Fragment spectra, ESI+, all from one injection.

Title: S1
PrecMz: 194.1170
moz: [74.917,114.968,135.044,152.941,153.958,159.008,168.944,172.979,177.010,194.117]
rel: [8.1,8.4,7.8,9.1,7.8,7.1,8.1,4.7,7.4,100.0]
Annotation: Best ion formula, uncertain: C11H16NO2+. Retention 417 s.

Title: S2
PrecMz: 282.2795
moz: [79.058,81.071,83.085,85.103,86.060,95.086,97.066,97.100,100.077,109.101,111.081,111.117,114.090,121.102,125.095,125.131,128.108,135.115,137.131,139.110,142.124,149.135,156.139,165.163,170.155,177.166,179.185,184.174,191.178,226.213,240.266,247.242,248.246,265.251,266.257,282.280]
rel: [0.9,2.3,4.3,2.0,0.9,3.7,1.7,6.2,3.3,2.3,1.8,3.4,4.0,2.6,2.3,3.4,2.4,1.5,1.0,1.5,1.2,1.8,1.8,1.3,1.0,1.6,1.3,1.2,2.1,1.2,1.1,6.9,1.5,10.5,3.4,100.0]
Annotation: A weak lead: FA 18:1 amide, C18H35NO, [M+H]+. Confidence 0.55. Retention 417 s.
Peak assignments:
- 282.280 = precursor
- 265.251 = C18H33O+
- 247.242 = C18H31+
- 240.266 = C16H34N+
- 165.163 = C12H21+
- 137.131 = C10H17+
- 135.115 = C10H15+
- 125.131 = C9H17+
- 125.095 = C8H13O+
- 114.090 = C6H12NO+
- 111.117 = C8H15+
- 109.101 = C8H13+
- 97.100 = C7H13+
- 95.086 = C7H11+
- 86.060 = C4H8NO+
- 83.085 = C6H11+
- 81.071 = C6H9+

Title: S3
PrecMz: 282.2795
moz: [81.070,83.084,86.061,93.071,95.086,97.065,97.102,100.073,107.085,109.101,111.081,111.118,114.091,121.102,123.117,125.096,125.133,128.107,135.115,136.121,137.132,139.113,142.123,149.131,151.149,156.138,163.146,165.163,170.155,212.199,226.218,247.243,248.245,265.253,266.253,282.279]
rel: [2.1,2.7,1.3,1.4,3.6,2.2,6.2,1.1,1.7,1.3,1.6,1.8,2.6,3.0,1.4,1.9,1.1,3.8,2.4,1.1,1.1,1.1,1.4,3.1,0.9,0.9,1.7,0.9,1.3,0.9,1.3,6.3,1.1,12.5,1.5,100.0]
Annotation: A weak lead: FA 18:1 amide, C18H35NO, [M+H]+. Confidence 0.60. Retention 419 s.
Peak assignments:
- 282.279 = precursor
- 265.253 = C18H33O+
- 212.199 = C13H26NO+
- 165.163 = C12H21+
- 156.138 = C9H18NO+
- 137.132 = C10H17+
- 128.107 = C7H14NO+
- 125.096 = C8H13O+
- 123.117 = C9H15+
- 114.091 = C6H12NO+
- 109.101 = C8H13+
- 107.085 = C8H11+
- 97.102 = C7H13+
- 97.065 = C6H9O+
- 95.086 = C7H11+
- 86.061 = C4H8NO+
- 83.084 = C6H11+
- 81.070 = C6H9+

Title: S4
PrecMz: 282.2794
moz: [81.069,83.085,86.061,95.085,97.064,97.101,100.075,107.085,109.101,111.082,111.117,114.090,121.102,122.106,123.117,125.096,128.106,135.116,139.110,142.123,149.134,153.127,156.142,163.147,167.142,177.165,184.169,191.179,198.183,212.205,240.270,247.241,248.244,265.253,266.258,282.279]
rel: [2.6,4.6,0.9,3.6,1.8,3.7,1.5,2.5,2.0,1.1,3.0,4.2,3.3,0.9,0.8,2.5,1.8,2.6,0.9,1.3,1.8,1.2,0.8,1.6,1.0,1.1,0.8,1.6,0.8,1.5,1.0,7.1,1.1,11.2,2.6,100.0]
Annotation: A weak lead: FA 18:1 amide, C18H35NO, [M+H]+. Confidence 0.53. Retention 424 s.
Peak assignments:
- 282.279 = precursor
- 265.253 = C18H33O+
- 247.241 = C18H31+
- 184.169 = C11H22NO+
- 167.142 = C11H19O+
- 153.127 = C10H17O+
- 135.116 = C10H15+
- 128.106 = C7H14NO+
- 125.096 = C8H13O+
- 114.090 = C6H12NO+
- 111.117 = C8H15+
- 109.101 = C8H13+
- 107.085 = C8H11+
- 100.075 = C5H10NO+
- 97.101 = C7H13+
- 97.064 = C6H9O+
- 95.085 = C7H11+
- 83.085 = C6H11+
- 81.069 = C6H9+

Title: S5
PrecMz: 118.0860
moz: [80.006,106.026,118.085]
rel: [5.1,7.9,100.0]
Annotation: Best ion formula, uncertain: C5H12NO2+. A better scan would help confirm this. Retention 425 s.

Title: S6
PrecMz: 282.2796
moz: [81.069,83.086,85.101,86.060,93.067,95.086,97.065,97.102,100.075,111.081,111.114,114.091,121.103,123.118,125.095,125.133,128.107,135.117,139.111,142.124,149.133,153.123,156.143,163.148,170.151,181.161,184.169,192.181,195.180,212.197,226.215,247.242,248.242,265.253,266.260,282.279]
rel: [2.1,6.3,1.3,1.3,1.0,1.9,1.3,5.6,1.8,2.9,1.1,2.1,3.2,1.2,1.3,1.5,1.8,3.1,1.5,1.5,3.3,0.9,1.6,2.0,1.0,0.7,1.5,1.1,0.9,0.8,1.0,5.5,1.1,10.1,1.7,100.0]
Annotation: A weak lead: FA 18:1 amide, C18H35NO, [M+H]+. Confidence 0.54. Retention 425 s.
Peak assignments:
- 282.279 = precursor
- 265.253 = C18H33O+
- 247.242 = C18H31+
- 226.215 = C14H28NO+
- 184.169 = C11H22NO+
- 149.133 = C11H17+
- 139.111 = C9H15O+
- 135.117 = C10H15+
- 128.107 = C7H14NO+
- 125.133 = C9H17+
- 125.095 = C8H13O+
- 114.091 = C6H12NO+
- 100.075 = C5H10NO+
- 97.102 = C7H13+
- 97.065 = C6H9O+
- 95.086 = C7H11+
- 86.060 = C4H8NO+
- 85.101 = C6H13+
- 83.086 = C6H11+
- 81.069 = C6H9+

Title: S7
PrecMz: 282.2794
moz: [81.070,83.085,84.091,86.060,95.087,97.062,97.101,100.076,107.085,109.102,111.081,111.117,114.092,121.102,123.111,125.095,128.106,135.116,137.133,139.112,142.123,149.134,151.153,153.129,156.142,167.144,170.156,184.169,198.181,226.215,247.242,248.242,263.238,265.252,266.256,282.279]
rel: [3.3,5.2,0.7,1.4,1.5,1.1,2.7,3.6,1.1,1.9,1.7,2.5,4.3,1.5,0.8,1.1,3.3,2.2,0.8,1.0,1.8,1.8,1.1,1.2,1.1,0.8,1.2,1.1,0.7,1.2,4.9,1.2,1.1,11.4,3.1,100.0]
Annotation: A weak lead: FA 18:1 amide, C18H35NO, [M+H]+. Confidence 0.52. Retention 426 s.
Peak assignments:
- 282.279 = precursor
- 265.252 = C18H33O+
- 247.242 = C18H31+
- 226.215 = C14H28NO+
- 184.169 = C11H22NO+
- 142.123 = C8H16NO+
- 139.112 = C9H15O+
- 137.133 = C10H17+
- 135.116 = C10H15+
- 128.106 = C7H14NO+
- 125.095 = C8H13O+
- 114.092 = C6H12NO+
- 111.117 = C8H15+
- 111.081 = C7H11O+
- 109.102 = C8H13+
- 107.085 = C8H11+
- 100.076 = C5H10NO+
- 97.101 = C7H13+
- 86.060 = C4H8NO+
- 83.085 = C6H11+
- 81.070 = C6H9+

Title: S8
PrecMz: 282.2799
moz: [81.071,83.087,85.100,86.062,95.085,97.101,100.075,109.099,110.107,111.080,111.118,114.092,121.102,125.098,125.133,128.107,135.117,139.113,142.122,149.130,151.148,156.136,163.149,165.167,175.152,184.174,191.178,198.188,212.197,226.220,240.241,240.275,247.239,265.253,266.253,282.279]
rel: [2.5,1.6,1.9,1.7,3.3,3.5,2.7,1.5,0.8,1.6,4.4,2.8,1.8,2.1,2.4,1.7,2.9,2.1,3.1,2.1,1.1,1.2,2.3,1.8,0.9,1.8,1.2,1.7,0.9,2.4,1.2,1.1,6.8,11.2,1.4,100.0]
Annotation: Ion formula C18H36NO+; adduct and structure open. A better scan would help confirm this. Retention 427 s.

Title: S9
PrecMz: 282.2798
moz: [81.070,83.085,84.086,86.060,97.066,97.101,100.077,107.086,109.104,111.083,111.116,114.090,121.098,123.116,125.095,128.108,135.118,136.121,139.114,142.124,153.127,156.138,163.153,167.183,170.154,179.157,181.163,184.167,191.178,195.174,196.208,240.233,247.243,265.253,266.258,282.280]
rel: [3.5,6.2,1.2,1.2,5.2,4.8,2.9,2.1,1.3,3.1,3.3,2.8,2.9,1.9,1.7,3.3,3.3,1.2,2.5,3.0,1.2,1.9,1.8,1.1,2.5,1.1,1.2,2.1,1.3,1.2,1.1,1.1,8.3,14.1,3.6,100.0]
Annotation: A weak lead: FA 18:1 amide, C18H35NO, [M+H]+. Confidence 0.50. Retention 428 s.
Peak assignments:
- 282.280 = precursor
- 265.253 = C18H33O+
- 195.174 = C13H23O+
- 170.154 = C10H20NO+
- 156.138 = C9H18NO+
- 153.127 = C10H17O+
- 125.095 = C8H13O+
- 123.116 = C9H15+
- 114.090 = C6H12NO+
- 111.116 = C8H15+
- 107.086 = C8H11+
- 97.101 = C7H13+
- 86.060 = C4H8NO+
- 83.085 = C6H11+
- 81.070 = C6H9+

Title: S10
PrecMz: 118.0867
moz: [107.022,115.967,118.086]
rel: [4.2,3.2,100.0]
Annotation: Best ion formula, uncertain: C5H12NO2+. A better scan would help confirm this. Retention 431 s.

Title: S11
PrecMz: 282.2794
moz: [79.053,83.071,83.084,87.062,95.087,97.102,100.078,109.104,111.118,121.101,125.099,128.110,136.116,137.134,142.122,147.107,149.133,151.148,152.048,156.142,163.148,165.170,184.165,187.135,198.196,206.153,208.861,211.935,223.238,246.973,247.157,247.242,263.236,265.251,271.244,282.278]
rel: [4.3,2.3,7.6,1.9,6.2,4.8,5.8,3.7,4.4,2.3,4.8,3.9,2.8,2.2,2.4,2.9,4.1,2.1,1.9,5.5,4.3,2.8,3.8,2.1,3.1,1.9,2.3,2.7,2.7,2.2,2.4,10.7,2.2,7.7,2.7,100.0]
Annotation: A weak lead: FA 18:1 amide, C18H35NO, [M+H]+. Retention 431 s.

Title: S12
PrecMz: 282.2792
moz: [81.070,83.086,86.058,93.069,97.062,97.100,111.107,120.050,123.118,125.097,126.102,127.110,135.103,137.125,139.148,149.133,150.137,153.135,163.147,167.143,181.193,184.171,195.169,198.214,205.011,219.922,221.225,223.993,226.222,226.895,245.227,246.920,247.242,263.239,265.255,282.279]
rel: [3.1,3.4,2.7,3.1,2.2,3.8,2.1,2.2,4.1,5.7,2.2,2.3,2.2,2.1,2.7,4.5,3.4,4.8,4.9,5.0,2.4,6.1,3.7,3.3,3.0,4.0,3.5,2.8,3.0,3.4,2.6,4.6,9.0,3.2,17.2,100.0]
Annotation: Best ion formula, uncertain: C18H36NO+. Retention 432 s.

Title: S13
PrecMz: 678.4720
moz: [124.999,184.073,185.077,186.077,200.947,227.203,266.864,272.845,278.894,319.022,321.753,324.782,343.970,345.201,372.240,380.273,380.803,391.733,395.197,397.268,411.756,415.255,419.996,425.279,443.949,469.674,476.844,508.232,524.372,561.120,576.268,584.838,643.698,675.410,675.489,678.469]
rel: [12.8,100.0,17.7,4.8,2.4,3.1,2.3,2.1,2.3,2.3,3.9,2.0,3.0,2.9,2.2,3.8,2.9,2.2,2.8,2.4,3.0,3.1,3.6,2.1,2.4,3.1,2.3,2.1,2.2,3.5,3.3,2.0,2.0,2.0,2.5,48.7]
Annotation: C35H69NO9P+; most likely C35H68NO9P as [M+H]+. No structure assigned. Likely class: Glycerophospholipids. A better scan would help confirm this. Confidence 0.77. Retention 436 s.
Peak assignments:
- 678.469 = precursor
- 184.073 = C5H15NO4P+
- 124.999 = C2H6O4P+

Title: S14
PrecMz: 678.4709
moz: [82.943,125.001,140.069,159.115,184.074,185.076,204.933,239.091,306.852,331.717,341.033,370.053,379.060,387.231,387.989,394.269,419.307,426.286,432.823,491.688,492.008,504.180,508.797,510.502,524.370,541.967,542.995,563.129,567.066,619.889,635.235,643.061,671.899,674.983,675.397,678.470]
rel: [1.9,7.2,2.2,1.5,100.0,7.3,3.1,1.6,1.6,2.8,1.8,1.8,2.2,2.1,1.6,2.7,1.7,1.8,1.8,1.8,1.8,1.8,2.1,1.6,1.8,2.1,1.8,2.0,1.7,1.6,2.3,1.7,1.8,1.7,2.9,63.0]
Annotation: Ion formula C35H69NO9P+; adduct and structure open. A better scan would help confirm this. Confidence 0.96. Retention 438 s.
Peak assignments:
- 678.470 = precursor
- 184.074 = C12H10NO+

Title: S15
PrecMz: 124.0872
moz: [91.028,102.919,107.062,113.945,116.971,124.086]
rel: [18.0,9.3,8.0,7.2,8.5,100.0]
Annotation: Best ion formula, uncertain: C6H10N3+. Retention 446 s.

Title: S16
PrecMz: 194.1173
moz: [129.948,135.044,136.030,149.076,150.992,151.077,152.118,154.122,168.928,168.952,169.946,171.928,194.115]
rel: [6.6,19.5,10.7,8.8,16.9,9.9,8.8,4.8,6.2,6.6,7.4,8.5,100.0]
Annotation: C11H16NO2+; most likely C11H15NO2 as [M+H]+. No structure assigned. Retention 449 s.

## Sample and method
Species: Mus musculus
Acquired on: Bruker impact HD (Q-TOF)
Time: embryonic day 15.5
Data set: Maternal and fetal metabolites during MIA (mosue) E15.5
Tags: pregnancy, microbiome, fetomaternal, E15.5
